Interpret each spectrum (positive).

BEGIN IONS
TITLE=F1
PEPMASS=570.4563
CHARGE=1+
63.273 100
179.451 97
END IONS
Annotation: Ion formula C29H64NO9+; adduct and structure open. This scan alone may not settle the call. Much of the strong signal is not assigned to this ion. RT 0.7 min. Energy setting: 50.

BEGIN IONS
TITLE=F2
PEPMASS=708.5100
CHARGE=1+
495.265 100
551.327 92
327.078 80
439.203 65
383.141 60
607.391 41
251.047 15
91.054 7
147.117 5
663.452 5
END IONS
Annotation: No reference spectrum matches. Candidate ion formulas, none certain: C44H71NO4P+ (83% of fragment height). Low-mass fragments fit 91.054 C7H7+. RT 0.7 min. Energy setting: 50.

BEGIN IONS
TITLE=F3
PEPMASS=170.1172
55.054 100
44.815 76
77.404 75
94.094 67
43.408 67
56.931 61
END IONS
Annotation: Ion formula C9H16NO2+; adduct and structure open. Much of the strong signal is not assigned to this ion. RT 0.7 min. Energy setting: 50.

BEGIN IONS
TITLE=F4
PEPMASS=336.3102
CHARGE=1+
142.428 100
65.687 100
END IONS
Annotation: Ion formula C18H42NO4+; adduct and structure open. This scan alone may not settle the call. Much of the strong signal is not assigned to this ion. RT 0.7 min. Energy setting: 50.

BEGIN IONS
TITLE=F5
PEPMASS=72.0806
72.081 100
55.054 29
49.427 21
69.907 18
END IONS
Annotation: Ion formula C4H10N+; adduct and structure open. This scan alone may not settle the call. RT 0.7 min. Energy setting: 50.

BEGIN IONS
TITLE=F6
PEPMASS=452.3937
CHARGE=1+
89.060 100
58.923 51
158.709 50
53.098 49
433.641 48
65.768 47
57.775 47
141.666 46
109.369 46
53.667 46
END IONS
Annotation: Ion formula C24H54NO6+; adduct and structure open. This scan alone may not settle the call. Much of the strong signal is not assigned to this ion. RT 0.7 min. Energy setting: 50.

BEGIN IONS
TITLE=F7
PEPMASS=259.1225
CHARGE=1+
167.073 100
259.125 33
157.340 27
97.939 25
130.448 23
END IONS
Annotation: Best ion formula, uncertain: C18H15N2+. This scan alone may not settle the call. RT 0.7 min. Energy setting: 50.
Peak formulas, by exact mass: 167.073: C12H9N+•; 259.125: C18H15N2+ (precursor)

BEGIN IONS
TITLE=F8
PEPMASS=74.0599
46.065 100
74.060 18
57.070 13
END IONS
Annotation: C3H8NO+; most likely C3H7NO as [M+H]+. No structure assigned. The spectrum may be mixed. RT 0.7 min. Energy setting: 50.
Chance of each structure for C3H7NO [M+H]+: Dimethylformamide, CN(C)C=O (0.49); N-Methylacetamide, CNC(C)=O (0.11); not listed (0.40)
Peak formulas, by exact mass: 46.065: C2H8N+; 74.060: C3H8NO+ (precursor)

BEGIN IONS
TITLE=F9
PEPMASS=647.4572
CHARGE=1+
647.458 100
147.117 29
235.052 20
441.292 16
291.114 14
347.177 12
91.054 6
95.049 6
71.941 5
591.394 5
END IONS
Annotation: [M+H]+ of C42H63O3P; best candidate, uncertain: Irgafos 168, CC(C)(C)c1ccc(OP(Oc2ccc(C(C)(C)C)cc2C(C)(C)C)Oc2ccc(C(C)(C)C)cc2C(C)(C)C)c(C(C)(C)C)c1. Likely class: Benzene and substituted derivatives. RT 0.7 min. Energy setting: 50.
Chance of each structure for C42H63O3P [M+H]+: Irgafos 168, CC(C)(C)c1ccc(OP(Oc2ccc(C(C)(C)C)cc2C(C)(C)C)Oc2ccc(C(C)(C)C)cc2C(C)(C)C)c(C(C)(C)C)c1 (0.59); tris(3,5-ditert-butylphenyl) phosphite, CC(C)(C)c1cc(OP(Oc2cc(C(C)(C)C)cc(C(C)(C)C)c2)Oc2cc(C(C)(C)C)cc(C(C)(C)C)c2)cc(C(C)(C)C)c1 (0.03); tris(2,5-ditert-butylphenyl) phosphite, CC(C)(C)c1ccc(C(C)(C)C)c(OP(Oc2cc(C(C)(C)C)ccc2C(C)(C)C)Oc2cc(C(C)(C)C)ccc2C(C)(C)C)c1 (0.03); not listed (0.35)
Peak formulas, by exact mass: 91.054: C7H7+; 147.117: C11H15+; 235.052: C12H12O3P+; 291.114: C16H20O3P+; 347.177: C20H28O3P+; 591.394: C38H56O3P+; 647.458: C42H64O3P+ (precursor)

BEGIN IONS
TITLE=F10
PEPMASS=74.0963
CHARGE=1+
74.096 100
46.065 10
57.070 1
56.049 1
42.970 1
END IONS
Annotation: Ion formula C4H12N+; adduct and structure open. Likely class: Organonitrogen compounds. RT 0.7 min. Energy setting: 50.
Peak formulas, by exact mass: 46.065: C2H8N+; 57.070: C4H9+; 74.096: C4H12N+ (precursor)

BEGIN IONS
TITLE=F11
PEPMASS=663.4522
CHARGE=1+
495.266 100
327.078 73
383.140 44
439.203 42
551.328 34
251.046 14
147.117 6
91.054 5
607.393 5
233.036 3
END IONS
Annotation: [M+H]+ of C42H63O4P; probably Tris(2,4-di-tert-butylphenyl)phosphate, CC(C)(C)c1ccc(OP(=O)(Oc2ccc(C(C)(C)C)cc2C(C)(C)C)Oc2ccc(C(C)(C)C)cc2C(C)(C)C)c(C(C)(C)C)c1 or a near isomer. Likely class: Organic phosphoric acids and derivatives. RT 0.7 min. Energy setting: 50.
Chance of each structure for C42H63O4P [M+H]+: Tris(2,4-di-tert-butylphenyl)phosphate, CC(C)(C)c1ccc(OP(=O)(Oc2ccc(C(C)(C)C)cc2C(C)(C)C)Oc2ccc(C(C)(C)C)cc2C(C)(C)C)c(C(C)(C)C)c1 (0.46); tris(3,5-ditert-butylphenyl) phosphate, CC(C)(C)c1cc(OP(=O)(Oc2cc(C(C)(C)C)cc(C(C)(C)C)c2)Oc2cc(C(C)(C)C)cc(C(C)(C)C)c2)cc(C(C)(C)C)c1 (0.05); tris[2-(2,4,4-trimethylpentan-2-yl)phenyl] phosphate, CC(C)(C)CC(C)(C)c1ccccc1OP(=O)(Oc1ccccc1C(C)(C)CC(C)(C)C)Oc1ccccc1C(C)(C)CC(C)(C)C (0.05); not listed (0.44)
Peak formulas, by exact mass: 91.054: C7H7+; 147.117: C11H15+; 251.046: C12H12O4P+; 327.078: C18H16O4P+; 383.140: C22H24O4P+; 439.203: C26H32O4P+; 495.266: C30H40O4P+; 551.328: C34H48O4P+

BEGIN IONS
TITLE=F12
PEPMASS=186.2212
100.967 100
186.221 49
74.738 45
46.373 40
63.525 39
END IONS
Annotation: Ion formula C12H28N+; adduct and structure open. This scan alone may not settle the call. Much of the strong signal is not assigned to this ion. The spectrum may be mixed. RT 0.7 min. Energy setting: 50.

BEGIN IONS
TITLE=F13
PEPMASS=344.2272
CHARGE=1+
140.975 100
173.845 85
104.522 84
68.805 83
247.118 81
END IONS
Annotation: Best ion formula, uncertain: C14H34NO8+. This scan alone may not settle the call. Much of the strong signal is not assigned to this ion. RT 0.7 min. Energy setting: 50.

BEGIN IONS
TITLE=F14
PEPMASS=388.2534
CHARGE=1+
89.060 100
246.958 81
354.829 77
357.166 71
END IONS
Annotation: Likely Octaethylene glycol, OCCOCCOCCOCCOCCOCCOCCOCCO (C16H34O9, [M+NH4]+). Much of the strong signal is not assigned to this ion. RT 0.7 min. Energy setting: 50.

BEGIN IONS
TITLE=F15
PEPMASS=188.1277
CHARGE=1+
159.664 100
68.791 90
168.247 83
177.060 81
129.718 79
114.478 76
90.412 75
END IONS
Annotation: Best ion formula, uncertain: C9H18NO3+. This scan alone may not settle the call. Much of the strong signal is not assigned to this ion. RT 0.7 min. Energy setting: 50.

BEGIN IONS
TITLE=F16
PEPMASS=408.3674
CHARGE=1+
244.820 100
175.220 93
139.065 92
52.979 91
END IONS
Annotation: Best ion formula, uncertain: C22H50NO5+. This scan alone may not settle the call. Much of the strong signal is not assigned to this ion. RT 0.7 min. Energy setting: 50.

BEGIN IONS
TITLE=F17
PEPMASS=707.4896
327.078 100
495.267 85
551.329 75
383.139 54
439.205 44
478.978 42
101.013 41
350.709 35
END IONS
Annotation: Best ion formula, uncertain: C35H72NaO12+. This ion alone may not settle the call. Much of the strong signal is not assigned to this ion. RT 0.7 min. Energy setting: 50.

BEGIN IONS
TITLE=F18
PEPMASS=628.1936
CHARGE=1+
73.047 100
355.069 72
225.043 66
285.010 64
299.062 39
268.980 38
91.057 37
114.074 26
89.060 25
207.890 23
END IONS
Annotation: Reads as siloxane background ion. RT 0.7 min. Energy setting: 50.

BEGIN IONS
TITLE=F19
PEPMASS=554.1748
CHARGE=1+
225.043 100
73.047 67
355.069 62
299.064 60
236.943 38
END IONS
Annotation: Reads as siloxane background ion. RT 0.7 min. Energy setting: 50.

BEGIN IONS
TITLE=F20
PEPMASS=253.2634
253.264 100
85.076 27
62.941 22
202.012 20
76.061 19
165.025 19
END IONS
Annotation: Best ion formula, uncertain: C16H33N2+. This scan alone may not settle the call. RT 0.7 min. Energy setting: 50.

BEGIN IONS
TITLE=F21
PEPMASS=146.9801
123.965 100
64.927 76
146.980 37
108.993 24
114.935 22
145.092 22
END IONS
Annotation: Reads as inorganic or metal-containing ion. RT 0.7 min. Energy setting: 50.

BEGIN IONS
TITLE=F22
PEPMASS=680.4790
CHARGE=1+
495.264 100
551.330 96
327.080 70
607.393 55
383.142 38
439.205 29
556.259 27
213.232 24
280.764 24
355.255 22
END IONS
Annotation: [M+NH4]+ of C42H63O4P; a weak lead is Tris(2,4-di-tert-butylphenyl)phosphate, CC(C)(C)c1ccc(OP(=O)(Oc2ccc(C(C)(C)C)cc2C(C)(C)C)Oc2ccc(C(C)(C)C)cc2C(C)(C)C)c(C(C)(C)C)c1 or something close to it. RT 0.7 min. Energy setting: 50.

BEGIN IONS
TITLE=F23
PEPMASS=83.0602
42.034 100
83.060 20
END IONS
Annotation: Ion formula C4H7N2+; adduct and structure open. This scan alone may not settle the call. RT 0.7 min. Energy setting: 50.
Peak formulas, by exact mass: 42.034: C2H4N+; 83.060: C4H7N2+ (precursor)

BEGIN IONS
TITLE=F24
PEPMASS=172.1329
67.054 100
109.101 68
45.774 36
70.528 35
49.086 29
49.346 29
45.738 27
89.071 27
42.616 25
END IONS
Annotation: Ion formula C9H18NO2+; adduct and structure open. Much of the strong signal is not assigned to this ion. RT 0.7 min. Energy setting: 50.

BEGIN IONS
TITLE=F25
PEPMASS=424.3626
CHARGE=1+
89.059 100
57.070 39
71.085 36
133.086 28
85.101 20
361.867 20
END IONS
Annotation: [M+NH4]+ of C22H46O6; probably Laureth-5, CCCCCCCCCCCCOCCOCCOCCOCCOCCO or a near isomer. Likely class: Organooxygen compounds. RT 0.7 min. Energy setting: 50.
Chance of each structure for C22H46O6 [M+NH4]+: Laureth-5, CCCCCCCCCCCCOCCOCCOCCOCCOCCO (0.73); not listed (0.27)
Peak formulas, by exact mass: 57.070: C4H9+; 71.085: C5H11+; 85.101: C6H13+

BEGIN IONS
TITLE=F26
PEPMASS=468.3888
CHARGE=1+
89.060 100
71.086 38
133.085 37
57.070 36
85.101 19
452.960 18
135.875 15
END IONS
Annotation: [M+NH4]+ of C24H50O7; a weak lead is Hexaethylene glycol monododecyl ether, CCCCCCCCCCCCOCCOCCOCCOCCOCCOCCO or something close to it. Likely class: Organooxygen compounds. RT 0.7 min. Energy setting: 50.
Chance of each structure for C24H50O7 [M+NH4]+: Hexaethylene glycol monododecyl ether, CCCCCCCCCCCCOCCOCCOCCOCCOCCOCCO (0.59); not listed (0.41)
Peak formulas, by exact mass: 57.070: C4H9+; 71.086: C5H11+; 85.101: C6H13+

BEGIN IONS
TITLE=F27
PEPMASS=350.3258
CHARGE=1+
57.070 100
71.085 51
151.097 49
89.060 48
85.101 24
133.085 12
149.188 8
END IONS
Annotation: [M+NH4]+ of C19H40O4; a weak lead is 2-[2-(2-tridecoxyethoxy)ethoxy]ethanol, CCCCCCCCCCCCCOCCOCCOCCO or something close to it. Likely class: Organooxygen compounds. RT 0.8 min. Energy setting: 50.
Chance of each structure for C19H40O4 [M+NH4]+: 2-[2-(2-tridecoxyethoxy)ethoxy]ethanol, CCCCCCCCCCCCCOCCOCCOCCO (0.57); 2-[2-[2-(11-methyldodecoxy)ethoxy]ethoxy]ethanol, CC(C)CCCCCCCCCCOCCOCCOCCO (0.07); not listed (0.36)
Peak formulas, by exact mass: 57.070: C4H9+; 71.085: C5H11+; 85.101: C6H13+; 151.097: C6H15O4+

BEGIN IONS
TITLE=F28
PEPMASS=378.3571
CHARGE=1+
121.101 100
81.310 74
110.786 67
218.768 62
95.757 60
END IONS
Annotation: Ion formula C21H48NO4+; adduct and structure open. This scan alone may not settle the call. Much of the strong signal is not assigned to this ion. RT 0.8 min. Energy setting: 50.

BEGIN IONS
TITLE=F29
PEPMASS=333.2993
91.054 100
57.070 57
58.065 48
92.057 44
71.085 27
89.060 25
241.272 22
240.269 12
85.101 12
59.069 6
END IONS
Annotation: [M+H]+ of C19H40O4; a weak lead is 2-[2-(2-tridecoxyethoxy)ethoxy]ethanol, CCCCCCCCCCCCCOCCOCCOCCO or something close to it. The spectrum may be mixed. RT 0.8 min. Energy setting: 50.
Chance of each structure for C19H40O4 [M+H]+: 2-[2-(2-tridecoxyethoxy)ethoxy]ethanol, CCCCCCCCCCCCCOCCOCCOCCO (0.52); 2-[2-[2-(11-methyldodecoxy)ethoxy]ethoxy]ethanol, CC(C)CCCCCCCCCCOCCOCCOCCO (0.03); not listed (0.45)
Peak formulas, by exact mass: 57.070: C4H9+; 71.085: C5H11+; 85.101: C6H13+; 91.054: C7H7+

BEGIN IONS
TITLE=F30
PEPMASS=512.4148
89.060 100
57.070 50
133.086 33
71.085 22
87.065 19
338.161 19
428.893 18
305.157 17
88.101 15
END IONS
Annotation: [M+NH4]+ of C26H54O8; a weak lead is Dodecylheptaglycol, CCCCCCCCCCCCOCCOCCOCCOCCOCCOCCOCCO or something close to it. Likely class: Organooxygen compounds. RT 0.8 min. Energy setting: 50.
Chance of each structure for C26H54O8 [M+NH4]+: Dodecylheptaglycol, CCCCCCCCCCCCOCCOCCOCCOCCOCCOCCOCCO (0.70); not listed (0.30)
Peak formulas, by exact mass: 57.070: C4H9+; 71.085: C5H11+; 89.060: C4H9O2+; 133.086: C6H13O3+

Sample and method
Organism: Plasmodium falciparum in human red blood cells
MS platform: Thermo Orbitrap Exploris 240
Run details: health: infected; treatment: vehicle (DMSO); strain: PfD7-GFP; time: 8 h; material: red blood cells; chromatography: HILIC; Atlantis Premier BEH Z-HILIC (100 x 2.1mm, 1.7um)
Dataset: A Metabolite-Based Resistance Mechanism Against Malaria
